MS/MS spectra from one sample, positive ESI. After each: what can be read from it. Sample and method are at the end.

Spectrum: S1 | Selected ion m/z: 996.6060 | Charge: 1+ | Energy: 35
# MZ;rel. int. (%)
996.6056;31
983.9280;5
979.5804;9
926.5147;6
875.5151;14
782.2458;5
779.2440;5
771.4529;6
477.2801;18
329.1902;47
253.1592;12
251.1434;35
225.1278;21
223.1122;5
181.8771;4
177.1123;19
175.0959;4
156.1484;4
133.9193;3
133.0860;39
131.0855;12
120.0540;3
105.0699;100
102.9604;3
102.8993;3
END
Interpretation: Small ions: 131.0855 C10H11+, 105.0699 C8H9+. Observed at 2.0 min.

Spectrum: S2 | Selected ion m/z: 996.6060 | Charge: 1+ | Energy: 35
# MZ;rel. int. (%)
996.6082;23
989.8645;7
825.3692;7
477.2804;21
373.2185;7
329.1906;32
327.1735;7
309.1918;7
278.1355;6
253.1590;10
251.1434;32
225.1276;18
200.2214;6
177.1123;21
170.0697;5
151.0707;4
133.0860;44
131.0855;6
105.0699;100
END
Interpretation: Small ions: 131.0855 C10H11+, 105.0699 C8H9+. Observed at 2.1 min.

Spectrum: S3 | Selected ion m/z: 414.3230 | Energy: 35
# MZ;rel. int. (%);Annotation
381.2286;18;
351.2542;100;C21H35O4+ loss of C2H9NO
346.7225;15;
343.0820;17;
295.0815;15;
277.2167;59;
271.1555;15;
209.1026;13;
163.0356;13;
106.0652;18;C7H8N+
105.0699;18;C8H9+
81.0699;17;C6H9+
79.0541;16;C6H7+
71.0856;16;C5H11+
END
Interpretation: Best ion formula, uncertain: C23H44NO5+. This scan alone may not settle the call. (p = 0.82). Observed at 2.1 min.

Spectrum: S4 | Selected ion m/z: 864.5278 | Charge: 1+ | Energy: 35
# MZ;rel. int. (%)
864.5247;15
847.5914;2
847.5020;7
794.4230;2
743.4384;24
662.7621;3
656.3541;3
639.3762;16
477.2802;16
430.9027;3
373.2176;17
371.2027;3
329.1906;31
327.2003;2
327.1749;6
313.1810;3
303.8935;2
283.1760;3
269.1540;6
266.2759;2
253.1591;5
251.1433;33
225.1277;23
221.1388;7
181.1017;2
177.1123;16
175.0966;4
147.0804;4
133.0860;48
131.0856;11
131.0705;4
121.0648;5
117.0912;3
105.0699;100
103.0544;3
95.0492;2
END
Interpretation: Small ions: 131.0856 C10H11+, 105.0699 C8H9+. Observed at 2.0 min.

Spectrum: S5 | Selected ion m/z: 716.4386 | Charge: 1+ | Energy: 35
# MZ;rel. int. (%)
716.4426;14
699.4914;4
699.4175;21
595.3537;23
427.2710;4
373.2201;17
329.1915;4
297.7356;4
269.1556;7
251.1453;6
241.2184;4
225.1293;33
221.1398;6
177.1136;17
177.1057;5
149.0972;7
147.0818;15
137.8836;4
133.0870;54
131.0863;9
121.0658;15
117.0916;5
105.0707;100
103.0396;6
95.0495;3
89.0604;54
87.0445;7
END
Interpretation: Small ions: 103.0396 C4H7O3+, 89.0604 C4H9O2+, 87.0445 C4H7O2+. Observed at 2.0 min.

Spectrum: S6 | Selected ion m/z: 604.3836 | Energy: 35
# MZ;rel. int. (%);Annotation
483.2006;36;
454.2452;31;C23H36NO8+
363.6813;29;
263.1644;48;C16H23O3+
177.1277;100;C12H17O+
148.8925;36;
127.0533;30;C10H7+
121.0645;36;C8H9O+
87.0442;38;C4H7O2+
END
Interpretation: Best ion formula, uncertain: C34H54NO8+. Likely class: Benzene and substituted derivatives. This scan alone may not settle the call. (p = 0.79). Observed at 2.1 min.

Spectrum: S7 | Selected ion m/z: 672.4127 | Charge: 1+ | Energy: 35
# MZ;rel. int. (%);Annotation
655.3850;17;C38H55O9+ loss of NH3
619.9203;3;
551.3227;42;C30H47O9+
539.2422;3;
507.2961;5;C28H43O8+
459.2819;18;C23H41NO8+•
447.2617;10;
415.2534;3;
382.9724;4;
373.2184;12;
317.3649;3;
313.1803;8;C20H25O3+
269.1541;15;C18H21O2+
251.1435;8;C18H19O+
249.1279;3;
241.2169;11;C15H29O2+
235.1174;4;C10H19O6+
227.2002;5;C14H27O2+
225.1279;30;C16H17O+
209.1172;4;
177.1124;22;
165.0912;5;C10H13O2+
149.0963;5;C10H13O+
147.0806;16;C10H11O+
133.0861;62;
131.0857;6;C10H11+
131.0700;3;
121.0649;20;C8H9O+
105.0700;100;C8H9+
103.0390;12;C4H7O3+
97.8856;3;
90.9339;3;
89.0598;70;
87.0441;12;C4H7O2+
85.1012;3;
79.0543;4;
END
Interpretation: Best ion formula, uncertain: C38H58NO9+. This scan alone may not settle the call. (p = 0.73). Observed at 2.1 min.
Ranked candidates for C38H54O9 [M+NH4]+: CC(OCCOCCOCCOCCOCCOCCOCCOCCOc1ccc(C(C)c2ccccc2)cc1)c1ccccc1 (in silico): 10% | something else: 90%

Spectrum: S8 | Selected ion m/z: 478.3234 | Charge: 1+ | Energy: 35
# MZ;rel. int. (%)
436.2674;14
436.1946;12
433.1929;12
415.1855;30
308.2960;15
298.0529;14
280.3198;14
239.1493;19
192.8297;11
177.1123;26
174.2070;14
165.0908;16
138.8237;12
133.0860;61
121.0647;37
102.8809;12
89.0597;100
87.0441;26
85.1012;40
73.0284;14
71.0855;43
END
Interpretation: Composition C33H40N3+; not identified further. This scan alone may not settle the call. Much of the strong signal is not assigned to this ion. Observed at 2.0 min.

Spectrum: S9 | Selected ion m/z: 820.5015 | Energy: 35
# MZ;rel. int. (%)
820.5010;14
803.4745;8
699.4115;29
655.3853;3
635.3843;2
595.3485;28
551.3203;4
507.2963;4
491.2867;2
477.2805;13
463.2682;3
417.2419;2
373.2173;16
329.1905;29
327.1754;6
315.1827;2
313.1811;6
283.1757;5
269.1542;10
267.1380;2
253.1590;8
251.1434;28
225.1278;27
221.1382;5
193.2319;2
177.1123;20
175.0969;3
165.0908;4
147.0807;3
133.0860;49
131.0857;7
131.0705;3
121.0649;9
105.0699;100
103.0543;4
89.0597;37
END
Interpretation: Small ions: 131.0857 C10H11+, 121.0649 C8H9O+, 105.0699 C8H9+, 89.0597 C4H9O2+. Observed at 2.1 min.

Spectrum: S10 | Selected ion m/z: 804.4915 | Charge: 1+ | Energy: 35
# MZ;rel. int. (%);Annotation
804.4879;26;C44H70NO12+ (precursor)
787.4594;26;
434.2112;12;C30H28NO2+
399.3192;14;
373.2155;23;C26H29O2+
361.1701;15;C13H29O11+
343.7804;14;
241.2159;18;C15H29O2+
225.1275;51;C16H17O+
221.1395;15;
177.1128;26;
147.0805;19;C10H11O+
133.0860;89;
120.1273;9;
119.8358;9;
117.0912;10;C6H13O2+
108.8558;8;
105.0699;100;C8H9+
103.0391;9;C4H7O3+
102.8761;8;
102.0139;8;
89.0597;72;
87.0441;9;C4H7O2+
END
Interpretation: C44H70NO12+; most likely C44H66O12 as [M+NH4]+. No structure assigned. (p = 0.81). Observed at 2.1 min.

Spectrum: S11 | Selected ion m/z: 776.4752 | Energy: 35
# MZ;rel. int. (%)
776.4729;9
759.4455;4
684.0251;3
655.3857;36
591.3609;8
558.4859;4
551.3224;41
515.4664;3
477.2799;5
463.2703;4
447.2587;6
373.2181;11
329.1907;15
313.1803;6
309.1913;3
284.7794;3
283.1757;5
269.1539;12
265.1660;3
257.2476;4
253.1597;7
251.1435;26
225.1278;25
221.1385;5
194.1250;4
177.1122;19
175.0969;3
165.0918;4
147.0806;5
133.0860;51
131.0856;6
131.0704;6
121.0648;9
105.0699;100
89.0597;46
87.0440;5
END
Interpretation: Small ions: 131.0856 C10H11+, 131.0704 C6H11O3+, 121.0648 C8H9O+, 105.0699 C8H9+, 89.0597 C4H9O2+, 87.0440 C4H7O2+. The spectrum may be mixed. Observed at 2.1 min.

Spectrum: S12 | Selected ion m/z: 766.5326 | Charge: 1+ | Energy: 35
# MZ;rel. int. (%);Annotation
766.5317;100;C39H76NO13+ (precursor)
749.5057;48;C39H73O13+ loss of NH3
623.3649;5;C30H55O13+
515.1092;5;
335.2587;16;C21H35O3+
328.3930;6;
317.2486;7;C21H33O2+
291.2325;52;C19H31O2+
279.1591;6;C16H23O4+
273.2217;6;C19H29O+
265.1638;5;C12H25O6+
247.2060;40;C17H27O+
221.1388;9;C10H21O5+
211.1324;9;C12H19O3+
177.1124;26;C8H17O4+
175.0969;11;C8H15O4+
165.0910;9;C10H13O2+
150.1701;4;
149.0963;10;C10H13O+
147.0804;10;C10H11O+
133.0860;62;
131.0704;12;C6H11O3+
121.0648;13;C8H9O+
118.0768;3;
91.0544;3;C7H7+
89.0597;55;C4H9O2+
87.0440;19;C4H7O2+
85.1012;6;C6H13+
END
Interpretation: Best ion formula, uncertain: C39H76NO13+. (p = 0.59). Observed at 2.1 min.
Ranked candidates for C39H72O13 [M+NH4]+: CCCCCCCCCc1ccc(OCCOCCOCCOCCOCCOCCOCCOCCOCCOCCOCCOCCO)cc1: 48% | something else: 52%

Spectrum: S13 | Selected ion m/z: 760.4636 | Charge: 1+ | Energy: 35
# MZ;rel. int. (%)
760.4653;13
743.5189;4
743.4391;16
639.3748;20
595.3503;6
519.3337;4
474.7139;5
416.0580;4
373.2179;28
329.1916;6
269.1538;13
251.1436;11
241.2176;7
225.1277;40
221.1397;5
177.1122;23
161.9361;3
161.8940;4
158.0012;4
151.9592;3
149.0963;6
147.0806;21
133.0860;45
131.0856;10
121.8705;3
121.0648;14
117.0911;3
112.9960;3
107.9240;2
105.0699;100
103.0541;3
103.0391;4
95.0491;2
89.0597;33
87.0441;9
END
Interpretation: Small ions: 149.0963 C10H13O+, 131.0856 C10H11+, 121.0648 C8H9O+, 105.0699 C8H9+, 89.0597 C4H9O2+, 87.0441 C4H7O2+. Observed at 2.0 min.

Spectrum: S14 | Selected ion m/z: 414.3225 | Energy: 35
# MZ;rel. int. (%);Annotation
414.3243;9;C23H44NO5+ (precursor)
351.2542;100;C21H35O4+ loss of C2H9NO
337.2943;6;
333.1258;6;
277.2168;58;
271.1541;11;C14H23O5+
261.9188;6;
151.1116;10;C10H15O+
121.0647;11;C8H9O+
109.1014;8;C8H13+
107.0483;7;C7H7O+
106.0651;8;
102.8729;6;
95.0857;7;C7H11+
93.0699;12;C7H9+
81.0699;10;C6H9+
71.9697;6;
END
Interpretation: Best ion formula, uncertain: C23H44NO5+. (p = 0.55). Observed at 2.0 min.

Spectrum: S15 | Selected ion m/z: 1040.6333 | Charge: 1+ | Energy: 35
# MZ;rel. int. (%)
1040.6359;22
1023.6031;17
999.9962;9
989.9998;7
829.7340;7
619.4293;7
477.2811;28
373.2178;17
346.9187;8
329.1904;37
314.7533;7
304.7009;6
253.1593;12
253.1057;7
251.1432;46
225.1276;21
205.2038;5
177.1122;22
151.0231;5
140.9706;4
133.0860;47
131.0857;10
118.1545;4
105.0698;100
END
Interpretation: Neutral losses: NH3 to 1023.6031. Small ions: 131.0857 C10H11+, 105.0698 C8H9+. Observed at 2.1 min.

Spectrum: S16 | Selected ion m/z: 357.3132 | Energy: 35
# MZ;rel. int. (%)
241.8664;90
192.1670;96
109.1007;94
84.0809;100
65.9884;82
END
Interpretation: Best ion formula, uncertain: C20H41N2O3+. This scan alone may not settle the call. Observed at 2.1 min.

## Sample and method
Organism: Homo sapiens
MS platform: Obitrap ID-X Tribrid
Decomposition stage: Fresh
Material: tibial bone
Method: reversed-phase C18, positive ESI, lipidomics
Clinical group: deceased body donor
Time: 2-10 days (fresh, pre-placement)
Data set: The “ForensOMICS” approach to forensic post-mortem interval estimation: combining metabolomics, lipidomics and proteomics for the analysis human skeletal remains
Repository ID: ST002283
